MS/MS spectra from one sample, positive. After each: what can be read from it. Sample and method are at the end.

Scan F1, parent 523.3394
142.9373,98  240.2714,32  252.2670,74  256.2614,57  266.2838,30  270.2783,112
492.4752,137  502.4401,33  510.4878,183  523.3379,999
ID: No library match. No confident formula. Retention 9.5 min.

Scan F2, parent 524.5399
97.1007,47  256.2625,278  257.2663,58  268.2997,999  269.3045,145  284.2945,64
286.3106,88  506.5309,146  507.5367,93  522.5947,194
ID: Ion formula probably C34H70NO2+. This spectrum alone may not be enough to confirm it. Retention 11.3 min.

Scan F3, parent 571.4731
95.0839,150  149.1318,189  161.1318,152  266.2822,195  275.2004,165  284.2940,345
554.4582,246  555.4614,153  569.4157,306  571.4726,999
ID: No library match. No confident formula. Low-mass fragments fit 161.1318 C12H17+, 149.1318 C11H17+, 95.0839 C7H11+. Retention 9.6 min.

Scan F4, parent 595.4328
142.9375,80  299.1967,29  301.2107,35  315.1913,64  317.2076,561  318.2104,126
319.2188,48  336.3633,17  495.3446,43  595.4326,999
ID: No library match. Ranked ion formulas (unconfirmed): C33H59N2O7+ 0.08. Retention 9.5 min.

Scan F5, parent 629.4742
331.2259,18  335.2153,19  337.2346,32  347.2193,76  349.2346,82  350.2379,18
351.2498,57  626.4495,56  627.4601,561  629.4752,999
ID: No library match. Ranked ion formulas (unconfirmed): C39H65O6+ 0.34. Retention 9.2 min.

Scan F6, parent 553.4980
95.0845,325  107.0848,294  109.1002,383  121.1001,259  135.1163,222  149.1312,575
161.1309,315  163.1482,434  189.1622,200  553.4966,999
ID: Ion formula probably C38H65O2+. (p = 0.82). Retention 10.7 min.
Chance of each structure for C38H64O2 [M+H]+: CCCCCC=CCC=CCCCCCCCC(=O)OCC=C(C)CCC=C(C)CCC=C(C)CCC=C(C)C: 0.21; CCCCCC=CCC=CCCCCCCCC(=O)OC(C=C(C)CCC=C(C)C)CC=C(C)CCC=C(C)C: 0.07; something else: 0.72
Annotated peaks: 95.0845: C7H11+; 107.0848: C8H11+; 109.1002: C8H13+; 121.1001: C9H13+; 135.1163: C10H15+; 149.1312: C11H17+; 161.1309: C12H17+; 189.1622: C14H21+; 553.4966: precursor

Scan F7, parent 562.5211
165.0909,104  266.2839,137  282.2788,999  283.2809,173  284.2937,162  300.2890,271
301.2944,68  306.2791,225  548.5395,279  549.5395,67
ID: Ion formula probably C36H68NO3+. A better scan would help confirm this. Retention 10.9 min.

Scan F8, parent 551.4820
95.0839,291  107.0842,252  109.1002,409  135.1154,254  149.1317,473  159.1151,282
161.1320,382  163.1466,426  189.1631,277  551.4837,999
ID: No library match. Ranked ion formulas (unconfirmed): C38H63O2+ 0.80. Assuming C38H63O2+: fragment formulas: 189.1631 C14H21+, 163.1466 C12H19+, 161.1320 C12H17+, 159.1151 C12H15+, 149.1317 C11H17+, 135.1154 C10H15+, 109.1002 C8H13+, 107.0842 C8H11+, 95.0839 C7H11+. Retention 10.4 min.

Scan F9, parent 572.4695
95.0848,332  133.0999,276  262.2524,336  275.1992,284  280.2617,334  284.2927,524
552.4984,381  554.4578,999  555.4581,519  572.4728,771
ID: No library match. No confident formula. Low-mass fragments fit 133.0999 C10H13+, 95.0848 C7H11+. Retention 9.5 min.

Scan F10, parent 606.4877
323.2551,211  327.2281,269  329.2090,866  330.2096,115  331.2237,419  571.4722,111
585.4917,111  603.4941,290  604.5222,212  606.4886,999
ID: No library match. No confident formula. Retention 10.2 min.

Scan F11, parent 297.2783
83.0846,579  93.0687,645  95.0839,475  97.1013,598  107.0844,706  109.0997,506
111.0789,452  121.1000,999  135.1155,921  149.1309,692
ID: C19H37O2+; most likely C19H36O2 as [M+H]+. No structure assigned. Likely class: Fatty Acyls. (p = 0.83). Retention 9.2 min.
Annotated peaks: 83.0846: C6H11+; 93.0687: C7H9+; 95.0839: C7H11+; 97.1013: C7H13+; 107.0844: C8H11+ (loss of C11H26O2); 109.0997: C8H13+ (loss of C11H24O2); 111.0789: C7H11O+ (loss of C12H26O); 121.1000: C9H13+ (loss of C10H24O2); 135.1155: C10H15+ (loss of C9H22O2); 149.1309: C11H17+ (loss of C8H20O2)

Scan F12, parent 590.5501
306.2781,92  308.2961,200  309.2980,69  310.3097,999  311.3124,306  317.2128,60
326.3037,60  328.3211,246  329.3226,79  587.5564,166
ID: Composition C36H73NNaO3+; not identified further. This ion alone may not settle the call. Retention 11.6 min.

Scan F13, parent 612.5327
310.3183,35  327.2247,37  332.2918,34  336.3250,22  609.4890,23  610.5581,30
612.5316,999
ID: Ion formula probably C38H71NNaO3+. This ion alone may not settle the call. (p = 0.70). Retention 11.6 min.
Annotated peaks: 327.2247: C20H32NaO2+; 332.2918: C22H38NO+; 336.3250: C22H42NO+; 612.5316: precursor

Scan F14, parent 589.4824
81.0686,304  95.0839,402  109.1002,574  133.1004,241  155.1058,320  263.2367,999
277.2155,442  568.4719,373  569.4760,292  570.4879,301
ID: Ion formula probably C37H65O5+. This ion alone may not settle the call. (p = 0.73). Retention 10.4 min.
Annotated peaks: 81.0686: C6H9+; 95.0839: C7H11+; 109.1002: C8H13+; 133.1004: C10H13+; 155.1058: C9H15O2+; 277.2155: C18H29O2+

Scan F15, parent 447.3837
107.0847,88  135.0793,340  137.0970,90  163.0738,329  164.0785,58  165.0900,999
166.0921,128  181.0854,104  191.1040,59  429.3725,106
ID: C29H51O3+; most likely C29H50O3 as [M+H]+. No structure assigned. Likely class: Prenol lipids. (p = 0.85). Retention 10.2 min.
Chance of each structure for C29H50O3 [M+H]+: Tocopherylquinone, CC1=C(C)C(=O)C(CCC(C)(O)CCCC(C)CCCC(C)CCCC(C)C)=C(C)C1=O: 0.50; CC1=C(C)C(=O)C2(CCC(C)CCCC(C)CCCC(C)CCCC(C)C)OC2(C)C1=O: 0.06; CC1=C(C)C2=C(CCC(C)(CCCC(C)CCCC(C)CCCC(C)C)O2)C(C)(O)C1=O: 0.06; Cc1c(O)c(C)c2c(c1CO)OC(C)(CCCC(C)CCCC(C)CCCC(C)C)CC2: 0.05; CC1=C(C)C(C)(O)C(=O)C2=C1OC(C)(CCCC(C)CCCC(C)CCCC(C)C)CC2: 0.04; something else: 0.29
Annotated peaks: 107.0847: C8H11+; 135.0793: C9H11O+; 163.0738: C10H11O2+; 165.0900: C10H13O2+; 181.0854: C10H13O3+; 191.1040: C12H15O2+

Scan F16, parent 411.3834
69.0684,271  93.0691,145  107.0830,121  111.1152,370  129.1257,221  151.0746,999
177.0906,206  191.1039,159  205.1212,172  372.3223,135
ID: Ion formula probably C26H51O3+. Retention 9.4 min.

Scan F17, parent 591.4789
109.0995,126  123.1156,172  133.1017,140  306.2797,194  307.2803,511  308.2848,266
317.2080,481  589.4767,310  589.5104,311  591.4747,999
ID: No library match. No confident formula. Low-mass fragments fit 123.1156 C9H15+, 109.0995 C8H13+. Retention 10.5 min.

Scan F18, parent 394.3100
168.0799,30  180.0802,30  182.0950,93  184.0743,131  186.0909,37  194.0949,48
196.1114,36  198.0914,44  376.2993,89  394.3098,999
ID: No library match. No confident formula. Retention 10.0 min.

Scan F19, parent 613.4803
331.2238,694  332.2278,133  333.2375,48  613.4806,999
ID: Ion formula probably C39H65O5+. A better scan would help confirm this. (p = 0.78). Retention 10.8 min.
Annotated peaks: 331.2238: C21H31O3+; 333.2375: C21H33O3+; 613.4806: precursor

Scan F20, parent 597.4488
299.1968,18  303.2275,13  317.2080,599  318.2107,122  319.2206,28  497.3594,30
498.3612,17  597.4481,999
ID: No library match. Ranked ion formulas (unconfirmed): C33H61N2O7+ 0.08. Retention 9.8 min.

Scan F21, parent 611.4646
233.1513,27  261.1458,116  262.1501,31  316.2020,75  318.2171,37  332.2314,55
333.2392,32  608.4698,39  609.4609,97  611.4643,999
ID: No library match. No confident formula. Retention 9.5 min.

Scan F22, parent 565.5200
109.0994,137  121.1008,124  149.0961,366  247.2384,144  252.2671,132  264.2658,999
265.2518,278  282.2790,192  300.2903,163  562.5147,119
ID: Ion formula probably C36H69O4+. Much of the strong signal is not assigned to this ion. Retention 11.4 min.

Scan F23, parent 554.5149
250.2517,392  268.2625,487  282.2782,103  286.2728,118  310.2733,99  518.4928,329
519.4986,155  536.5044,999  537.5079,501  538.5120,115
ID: Composition C34H68NO4+; not identified further. Likely class: Sphingolipids. (p = 1.00). Retention 9.7 min.
Annotated peaks: 250.2517: C17H32N+; 268.2625: C17H34NO+; 282.2782: C18H36NO+; 286.2728: C17H36NO2+

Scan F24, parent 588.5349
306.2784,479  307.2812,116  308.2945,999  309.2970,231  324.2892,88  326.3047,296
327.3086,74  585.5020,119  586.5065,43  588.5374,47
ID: Ion formula probably C36H71NNaO3+. This ion alone may not settle the call. Retention 11.0 min.

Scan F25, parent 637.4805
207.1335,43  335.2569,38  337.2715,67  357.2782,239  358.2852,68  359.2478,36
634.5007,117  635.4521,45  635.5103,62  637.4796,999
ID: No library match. No confident formula. Retention 10.4 min.

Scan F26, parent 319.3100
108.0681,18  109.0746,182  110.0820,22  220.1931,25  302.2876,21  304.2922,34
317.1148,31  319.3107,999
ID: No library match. Ranked ion formulas (unconfirmed): C21H39N2+ 0.24. Low-mass fragments fit 109.0746 C6H9N2+. Retention 9.7 min.

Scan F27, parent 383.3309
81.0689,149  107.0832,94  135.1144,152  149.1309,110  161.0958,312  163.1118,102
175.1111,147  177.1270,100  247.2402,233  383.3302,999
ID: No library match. No confident formula. Low-mass fragments fit 149.1309 C11H17+, 81.0689 C6H9+. Retention 9.9 min.

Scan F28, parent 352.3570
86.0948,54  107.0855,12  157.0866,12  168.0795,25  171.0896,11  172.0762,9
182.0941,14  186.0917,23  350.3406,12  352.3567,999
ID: Ion formula probably C23H46NO+. Retention 9.6 min.

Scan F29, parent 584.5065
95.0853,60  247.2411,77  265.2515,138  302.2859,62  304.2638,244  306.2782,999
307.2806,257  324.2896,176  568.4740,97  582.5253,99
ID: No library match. No confident formula. Low-mass fragments fit 95.0853 C7H11+. Retention 10.2 min.

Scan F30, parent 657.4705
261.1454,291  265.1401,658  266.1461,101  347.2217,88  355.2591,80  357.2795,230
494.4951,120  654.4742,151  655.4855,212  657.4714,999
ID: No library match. No confident formula. Retention 9.4 min.

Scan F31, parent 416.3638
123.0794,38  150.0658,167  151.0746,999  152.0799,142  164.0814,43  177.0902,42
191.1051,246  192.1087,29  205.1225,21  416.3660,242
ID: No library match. Ranked ion formulas (unconfirmed): C24H51NO2P+ 0.10. Retention 10.1 min.

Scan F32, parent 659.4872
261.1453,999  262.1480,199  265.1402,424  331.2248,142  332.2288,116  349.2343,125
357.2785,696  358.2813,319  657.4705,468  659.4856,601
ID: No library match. No confident formula. Retention 9.6 min.

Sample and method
Sample origin: Homo sapiens
Mass spectrometer: maXis
Study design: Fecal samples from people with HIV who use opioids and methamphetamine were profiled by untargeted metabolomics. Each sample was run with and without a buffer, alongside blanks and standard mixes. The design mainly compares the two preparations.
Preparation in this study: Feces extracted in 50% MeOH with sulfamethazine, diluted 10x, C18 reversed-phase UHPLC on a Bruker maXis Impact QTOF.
Sample metadata: extract: 50% methanol; treatment: no buffer; method: C18 RP-UHPLC, Bruker maXis Impact; material: feces; clinical group: HIV infection with opioid and methamphetamine addiction
Data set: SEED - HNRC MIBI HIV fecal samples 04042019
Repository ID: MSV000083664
